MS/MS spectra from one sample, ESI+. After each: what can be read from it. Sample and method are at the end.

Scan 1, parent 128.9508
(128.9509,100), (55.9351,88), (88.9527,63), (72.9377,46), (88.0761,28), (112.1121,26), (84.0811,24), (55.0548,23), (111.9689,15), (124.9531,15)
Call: Reads as inorganic or metal-containing ion. Estimated probability 0.80. RT = 3.0 min

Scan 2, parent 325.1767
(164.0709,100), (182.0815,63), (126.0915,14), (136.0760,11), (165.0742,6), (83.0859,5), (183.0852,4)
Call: Best ion formula, uncertain: C19H26NaO3+. This ion alone may not settle the call. Some main peaks are unassigned, so the spectrum may be mixed. RT = 2.9 min

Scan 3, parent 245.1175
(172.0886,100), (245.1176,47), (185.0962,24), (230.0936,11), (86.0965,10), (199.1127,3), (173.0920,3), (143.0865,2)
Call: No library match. No confident formula. Precursor loses C2H4O2 to 185.0962. Low-mass fragments fit 86.0965 C5H12N+. RT = 2.8 min

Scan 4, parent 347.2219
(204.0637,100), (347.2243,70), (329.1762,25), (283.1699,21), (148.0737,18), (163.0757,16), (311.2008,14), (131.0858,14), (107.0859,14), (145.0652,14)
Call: C21H31O4+; most likely C21H30O4 as [M+H]+. No structure assigned. Estimated probability 0.82. RT = 3.1 min.
Peak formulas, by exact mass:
- m/z 107.0859 C8H11+
- m/z 131.0858 C10H11+
- m/z 145.0652 C10H9O+
- m/z 163.0757 C10H11O2+
- m/z 283.1699 C19H23O2+ (C2H8O2 lost)
- m/z 311.2008 C21H27O2+ (2 H2O lost)
- m/z 347.2243 C21H31O4+ (precursor)
Possible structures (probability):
- 21-hydroxy-5beta-pregnane-3,11,20-trione, CC12CC(=O)C3C(CCC4CC(=O)CCC43C)C1CCC2C(=O)CO as [M+H]+: 0.16
- CC(=O)C1CCC2C3=CC(=O)C4CC(O)CCC4(C)C3C(O)CC12C as [M+H]+: 0.09
- Tetrahydrocortisone, CC12CCC(O)CC1CCC1C2C(=O)CC2(C)C1CCC2(O)C(=O)CO as [M+H-H2O]+: 0.08
- 17alpha-hydroxy-5alpha-pregnan-3,11,20-trione, CC(=O)C1(O)CCC2C3CCC4CC(=O)CCC4(C)C3C(=O)CC21C as [M+H]+: 0.07
- CC(=O)C1CCC2C3=CC(=O)C4CC(O)C(O)CC4(C)C3CCC12C as [M+H]+: 0.07
- none of these: 0.53

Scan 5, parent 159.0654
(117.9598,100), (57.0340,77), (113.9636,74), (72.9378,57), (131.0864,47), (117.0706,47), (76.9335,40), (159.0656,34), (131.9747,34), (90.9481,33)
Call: Best ion formula, uncertain: C7H11O4+. This scan alone may not settle the call. Some main peaks are unassigned, so the spectrum may be mixed. RT = 3.0 min

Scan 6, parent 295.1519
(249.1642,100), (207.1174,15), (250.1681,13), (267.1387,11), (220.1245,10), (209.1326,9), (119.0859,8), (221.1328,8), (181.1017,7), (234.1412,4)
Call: Best ion formula, uncertain: C14H24NaO5+. This scan alone may not settle the call. Some main peaks are unassigned, so the spectrum may be mixed. RT = 2.9 min

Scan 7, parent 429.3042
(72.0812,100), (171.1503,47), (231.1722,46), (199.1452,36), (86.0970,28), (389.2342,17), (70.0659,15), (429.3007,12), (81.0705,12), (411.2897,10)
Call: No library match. No confident formula. Low-mass fragments fit 171.1503 C9H19N2O+, 86.0970 C5H12N+, 81.0705 C6H9+, 72.0812 C4H10N+, 70.0659 C4H8N+. Possible markers: 86.0970 (leucine or isoleucine immonium). RT = 3.0 min

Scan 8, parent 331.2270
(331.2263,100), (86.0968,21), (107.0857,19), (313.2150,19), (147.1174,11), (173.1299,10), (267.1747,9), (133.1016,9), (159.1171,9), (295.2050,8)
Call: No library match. No confident formula. Low-mass fragments fit 159.1171 C12H15+, 147.1174 C11H15+, 133.1016 C10H13+, 107.0857 C8H11+, 86.0968 C5H12N+. Possible markers: 86.0968 (leucine or isoleucine immonium). RT = 2.8 min

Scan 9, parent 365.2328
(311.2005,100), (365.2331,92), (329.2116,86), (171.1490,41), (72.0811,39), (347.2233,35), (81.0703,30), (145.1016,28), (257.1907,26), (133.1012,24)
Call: C21H33O5+; most likely C21H32O5 as [M+H]+. No structure assigned. Estimated probability 0.72. RT = 2.8 min.
Peak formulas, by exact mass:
- m/z 81.0703 C6H9+
- m/z 133.1012 C10H13+
- m/z 145.1016 C11H13+
- m/z 257.1907 C18H25O+
- m/z 311.2005 C21H27O2+ (3 H2O lost)
- m/z 329.2116 C21H29O3+ (2 H2O lost)
- m/z 347.2233 C21H31O4+ (H2O lost)
- m/z 365.2331 C21H33O5+ (precursor)
Possible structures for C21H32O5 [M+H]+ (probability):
- 3a,11b,21-Trihydroxy-20-oxo-5b-pregnan-18-al, CC12CCC(O)CC1CCC1C2C(O)CC2(C=O)C(C(=O)CO)CCC12: 0.10
- CC12CC(=O)C3C(CC(O)C4CC(O)CCC43C)C1CCC2C(=O)CO: 0.05
- none of these: 0.85

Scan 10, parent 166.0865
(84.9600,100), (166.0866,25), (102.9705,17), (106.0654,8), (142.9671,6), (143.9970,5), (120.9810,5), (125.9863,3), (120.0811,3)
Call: Composition C9H12NO2+; not identified further. Some main peaks are unassigned, so the spectrum may be mixed. RT = 3.0 min

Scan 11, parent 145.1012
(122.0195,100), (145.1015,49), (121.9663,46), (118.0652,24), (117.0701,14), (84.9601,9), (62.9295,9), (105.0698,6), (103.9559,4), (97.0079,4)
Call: Best ion formula, uncertain: C11H13+. May be an in-source fragment. Some main peaks are unassigned, so the spectrum may be mixed. RT = 3.0 min

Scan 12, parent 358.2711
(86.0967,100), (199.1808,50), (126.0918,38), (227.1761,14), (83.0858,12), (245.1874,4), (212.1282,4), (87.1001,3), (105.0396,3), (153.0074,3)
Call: C18H36N3O4+; most likely C18H35N3O4 as [M+H]+. No structure assigned. Estimated probability 0.98. RT = 3.1 min.
Peak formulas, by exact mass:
- m/z 83.0858 C6H11+
- m/z 86.0967 C5H12N+
- m/z 126.0918 C7H12NO+
- m/z 199.1808 C11H23N2O+
- m/z 227.1761 C12H23N2O2+
- m/z 245.1874 C12H25N2O3+
Possible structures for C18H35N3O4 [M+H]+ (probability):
- Leu-leu-leu, CC(C)CC(N)C(=O)NC(CC(C)C)C(=O)NC(CC(C)C)C(=O)O: 0.17
- none of these: 0.83

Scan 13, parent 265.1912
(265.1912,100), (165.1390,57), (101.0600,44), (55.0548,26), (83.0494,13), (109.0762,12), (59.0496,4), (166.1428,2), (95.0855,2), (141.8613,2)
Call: Best ion formula, uncertain: C15H25N2O2+. Estimated probability 0.63. RT = 3.0 min.
Peak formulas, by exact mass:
- m/z 55.0548 C4H7+
- m/z 59.0496 C3H7O+
- m/z 83.0494 C5H7O+
- m/z 95.0855 C7H11+
- m/z 101.0600 C5H9O2+
- m/z 109.0762 C6H9N2+
- m/z 165.1390 C10H17N2+
- m/z 265.1912 C15H25N2O2+ (precursor)

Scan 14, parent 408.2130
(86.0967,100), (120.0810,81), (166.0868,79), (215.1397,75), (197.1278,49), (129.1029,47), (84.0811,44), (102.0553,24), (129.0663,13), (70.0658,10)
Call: [M+H]+ of C20H29N3O6; a weak lead is Glu-Ile-Phe, CCC(C)C(NC(=O)C(N)CCC(=O)O)C(=O)NC(Cc1ccccc1)C(=O)O or something close to it. Estimated probability 0.53. RT = 2.8 min.
Peak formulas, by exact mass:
- m/z 70.0658 C4H8N+
- m/z 84.0811 C5H10N+
- m/z 86.0967 C5H12N+
- m/z 102.0553 C4H8NO2+
- m/z 120.0810 C8H10N+
- m/z 129.0663 C5H9N2O2+
- m/z 129.1029 C6H13N2O+
- m/z 166.0868 C9H12NO2+
- m/z 215.1397 C10H19N2O3+
Possible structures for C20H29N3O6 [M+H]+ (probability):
- Glu-Leu-Phe, CC(C)CC(NC(=O)C(N)CCC(=O)O)C(=O)NC(Cc1ccccc1)C(=O)O: 0.30
- Glu-Ile-Phe, CCC(C)C(NC(=O)C(N)CCC(=O)O)C(=O)NC(Cc1ccccc1)C(=O)O: 0.28
- none of these: 0.42

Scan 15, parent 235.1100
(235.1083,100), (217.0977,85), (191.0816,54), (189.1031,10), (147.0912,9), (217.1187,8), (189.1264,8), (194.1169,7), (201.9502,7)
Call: C12H15N2O3+; most likely C12H14N2O3 as [M+H]+. No structure assigned. Estimated probability 0.85. RT = 2.9 min.
Peak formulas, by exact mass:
- m/z 147.0912 C9H11N2+ (C3H4O3 lost)
- m/z 189.1031 C11H13N2O+ (CH2O2 lost)
- m/z 191.0816 C10H11N2O2+ (C2H4O lost)
- m/z 217.0977 C12H13N2O2+ (H2O lost)
- m/z 235.1083 C12H15N2O3+ (precursor)

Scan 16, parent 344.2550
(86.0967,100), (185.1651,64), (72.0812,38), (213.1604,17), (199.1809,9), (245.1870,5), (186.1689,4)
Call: [M+H]+ of C17H33N3O4; a weak lead is Val-Leu-Ile, CCC(C)C(NC(=O)C(CC(C)C)NC(=O)C(N)C(C)C)C(=O)O or something close to it. Estimated probability 0.52. RT = 2.8 min.
Peak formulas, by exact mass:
- m/z 72.0812 C4H10N+
- m/z 86.0967 C5H12N+
- m/z 185.1651 C10H21N2O+
- m/z 199.1809 C11H23N2O+
- m/z 213.1604 C11H21N2O2+
- m/z 245.1870 C12H25N2O3+ (C5H9NO lost)
Possible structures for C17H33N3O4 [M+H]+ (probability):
- Val-Ile-Ile, CCC(C)C(NC(=O)C(NC(=O)C(N)C(C)C)C(C)CC)C(=O)O: 0.06
- Val-Ile-Leu, CCC(C)C(NC(=O)C(N)C(C)C)C(=O)NC(CC(C)C)C(=O)O: 0.04
- Val-Leu-Ile, CCC(C)C(NC(=O)C(CC(C)C)NC(=O)C(N)C(C)C)C(=O)O: 0.03
- none of these: 0.87

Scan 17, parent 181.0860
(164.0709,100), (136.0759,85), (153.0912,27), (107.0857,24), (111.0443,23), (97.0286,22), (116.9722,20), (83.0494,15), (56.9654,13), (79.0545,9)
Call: Best ion formula, uncertain: C10H13O3+. Some main peaks are unassigned, so the spectrum may be mixed. RT = 2.8 min

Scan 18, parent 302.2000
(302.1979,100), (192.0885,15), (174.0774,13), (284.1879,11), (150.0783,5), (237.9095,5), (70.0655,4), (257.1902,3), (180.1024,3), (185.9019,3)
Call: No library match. No confident formula. Low-mass fragments fit 70.0655 C4H8N+. Possible markers: 70.0655 (proline immonium). RT = 2.9 min

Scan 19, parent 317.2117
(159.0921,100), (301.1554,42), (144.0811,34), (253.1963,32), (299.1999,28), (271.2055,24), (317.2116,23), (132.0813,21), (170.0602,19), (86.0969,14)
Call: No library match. No confident formula. Precursor loses CH2O2 + H2O to 253.1963. Low-mass fragments fit 86.0969 C5H12N+. RT = 3.0 min

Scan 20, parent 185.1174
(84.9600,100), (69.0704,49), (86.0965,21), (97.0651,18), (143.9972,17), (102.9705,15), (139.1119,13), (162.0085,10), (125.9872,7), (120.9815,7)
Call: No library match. No confident formula. Precursor loses CH2O2 to 139.1119. Low-mass fragments fit 139.1119 C9H15O+, 97.0651 C6H9O+, 69.0704 C5H9+. RT = 2.9 min

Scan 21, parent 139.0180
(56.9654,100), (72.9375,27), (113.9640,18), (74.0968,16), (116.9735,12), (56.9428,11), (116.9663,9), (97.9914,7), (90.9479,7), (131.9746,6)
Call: Reads as inorganic or metal-containing ion. Estimated probability 0.80. RT = 3.0 min

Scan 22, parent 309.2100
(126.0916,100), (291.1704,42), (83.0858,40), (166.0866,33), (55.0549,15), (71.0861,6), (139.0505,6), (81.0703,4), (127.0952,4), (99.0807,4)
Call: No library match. No confident formula. Low-mass fragments fit 83.0858 C6H11+, 71.0861 C5H11+, 55.0549 C4H7+. RT = 3.1 min

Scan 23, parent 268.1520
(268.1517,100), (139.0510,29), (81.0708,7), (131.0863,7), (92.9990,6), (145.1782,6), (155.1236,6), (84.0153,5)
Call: Composition C12H23NNaO4+; not identified further. This ion alone may not settle the call. RT = 3.1 min

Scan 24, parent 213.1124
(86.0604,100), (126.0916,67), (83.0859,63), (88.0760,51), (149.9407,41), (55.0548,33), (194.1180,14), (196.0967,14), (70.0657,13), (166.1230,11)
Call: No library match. No confident formula. Low-mass fragments fit 88.0760 C4H10NO+, 83.0859 C6H11+, 70.0657 C4H8N+, 55.0548 C4H7+. RT = 3.1 min

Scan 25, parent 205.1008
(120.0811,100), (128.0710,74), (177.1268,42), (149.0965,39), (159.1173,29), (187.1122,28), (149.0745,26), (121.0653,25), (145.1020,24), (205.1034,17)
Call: Best ion formula, uncertain: C8H17N2O2S+. This scan alone may not settle the call. Estimated probability 0.73. RT = 3.0 min.
Peak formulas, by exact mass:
- m/z 120.0811 C8H10N+ (H7NO2S lost)
- m/z 121.0653 C8H9O+ (H8N2OS lost)
- m/z 128.0710 C6H10NO2+ (C2H7NS lost)
- m/z 149.0745 C5H13N2OS+ (C3H4O lost)

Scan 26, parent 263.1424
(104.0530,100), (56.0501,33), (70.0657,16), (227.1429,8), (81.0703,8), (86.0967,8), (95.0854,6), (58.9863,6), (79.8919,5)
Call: C11H23N2O3S+; most likely C11H22N2O3S as [M+H]+. No structure assigned. Class: Carboxylic acids and derivatives. Estimated probability 0.98. RT = 2.8 min.
Peak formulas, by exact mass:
- m/z 56.0501 C3H6N+
- m/z 70.0657 C4H8N+
- m/z 81.0703 C6H9+
- m/z 86.0967 C5H12N+
- m/z 95.0854 C7H11+
- m/z 104.0530 C4H10NS+
Possible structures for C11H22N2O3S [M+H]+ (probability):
- Met-Leu, CSCCC(N)C(=O)NC(CC(C)C)C(=O)O: 0.09
- methionylisoleucine, CCC(C)C(NC(=O)C(N)CCSC)C(=O)O: 0.08
- none of these: 0.83

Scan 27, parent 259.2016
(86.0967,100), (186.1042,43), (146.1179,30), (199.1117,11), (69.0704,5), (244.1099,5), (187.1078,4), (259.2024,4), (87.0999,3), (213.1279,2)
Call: [M+H]+ of C13H26N2O3; probably Leu-leu-ome, COC(=O)C(CC(C)C)NC(=O)C(N)CC(C)C or a near isomer. Estimated probability 0.74. RT = 3.0 min.
Peak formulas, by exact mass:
- m/z 69.0704 C5H9+
- m/z 86.0967 C5H12N+
- m/z 146.1179 C7H16NO2+
- m/z 259.2024 C13H27N2O3+ (precursor)
Possible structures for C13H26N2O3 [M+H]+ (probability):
- Leu-leu-ome, COC(=O)C(CC(C)C)NC(=O)C(N)CC(C)C: 0.50
- none of these: 0.50

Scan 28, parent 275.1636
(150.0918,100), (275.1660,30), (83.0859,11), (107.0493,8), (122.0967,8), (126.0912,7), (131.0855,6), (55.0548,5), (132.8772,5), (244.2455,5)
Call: Best ion formula, uncertain: C17H23O3+. This scan alone may not settle the call. Some main peaks are unassigned, so the spectrum may be mixed. RT = 3.1 min

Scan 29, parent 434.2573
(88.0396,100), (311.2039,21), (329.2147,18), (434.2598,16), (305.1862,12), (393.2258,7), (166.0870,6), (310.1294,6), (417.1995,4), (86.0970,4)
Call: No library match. Candidate ion formulas, none certain: C21H40NO6S+ (70% of fragment height). Low-mass fragments fit 166.0870 C9H12NO2+, 88.0396 C3H6NO2+. RT = 3.1 min

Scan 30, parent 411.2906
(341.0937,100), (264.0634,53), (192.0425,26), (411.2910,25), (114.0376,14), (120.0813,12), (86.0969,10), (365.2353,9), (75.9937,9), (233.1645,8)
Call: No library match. No confident formula. Low-mass fragments fit 120.0813 C8H10N+, 86.0969 C5H12N+. RT = 3.0 min

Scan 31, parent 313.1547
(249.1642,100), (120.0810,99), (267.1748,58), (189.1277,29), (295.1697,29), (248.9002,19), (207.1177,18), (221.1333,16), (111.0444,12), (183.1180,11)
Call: [M+H]+ of C18H20N2O3; probably Phe-Phe, NC(Cc1ccccc1)C(=O)NC(Cc1ccccc1)C(=O)O or a near isomer. RT = 2.9 min

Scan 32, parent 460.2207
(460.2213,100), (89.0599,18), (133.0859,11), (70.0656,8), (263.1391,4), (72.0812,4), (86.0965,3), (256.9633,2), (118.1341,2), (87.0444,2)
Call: [M+Na]+ of C25H31N3O4; a weak lead is Dicoumaroyl Spermidine, O=C(C=Cc1ccc(O)cc1)NCCCCNCCCNC(=O)C=Cc1ccc(O)cc1 or something close to it. This ion alone may not settle the call. Estimated probability 0.60. RT = 3.0 min.
Peak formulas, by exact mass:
- m/z 70.0656 C4H8N+
- m/z 72.0812 C4H10N+
- m/z 86.0965 C5H12N+
- m/z 87.0444 C4H7O2+
- m/z 118.1341 C5H16N3+
- m/z 263.1391 C14H19N2O3+
- m/z 460.2213 C25H31N3NaO4+ (precursor)

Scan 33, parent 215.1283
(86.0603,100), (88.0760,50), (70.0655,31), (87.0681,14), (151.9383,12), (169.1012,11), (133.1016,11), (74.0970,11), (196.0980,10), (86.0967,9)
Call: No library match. No confident formula. Low-mass fragments fit 86.0967 C5H12N+, 74.0970 C4H12N+, 70.0655 C4H8N+. Possible markers: 70.0655 (proline immonium). RT = 3.0 min

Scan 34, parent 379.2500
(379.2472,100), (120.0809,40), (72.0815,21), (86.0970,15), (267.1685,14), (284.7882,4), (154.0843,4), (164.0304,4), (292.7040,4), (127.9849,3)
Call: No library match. Candidate ion formulas, none certain: C23H31N4O+ (53% of fragment height). Low-mass fragments fit 120.0809 C8H10N+, 86.0970 C5H12N+, 72.0815 C4H10N+. Possible markers: 120.0809 (phenylalanine immonium), 86.0970 (leucine or isoleucine immonium). RT = 3.1 min

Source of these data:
Source: Rattus norvegicus
Instrument: Q Exactive
Preparation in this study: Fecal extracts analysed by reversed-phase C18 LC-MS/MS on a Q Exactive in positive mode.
Run details: setting: chronic disruption of rhythms; treatment: control diet; material: feces
Title: ONR Primary - Rat - fecal
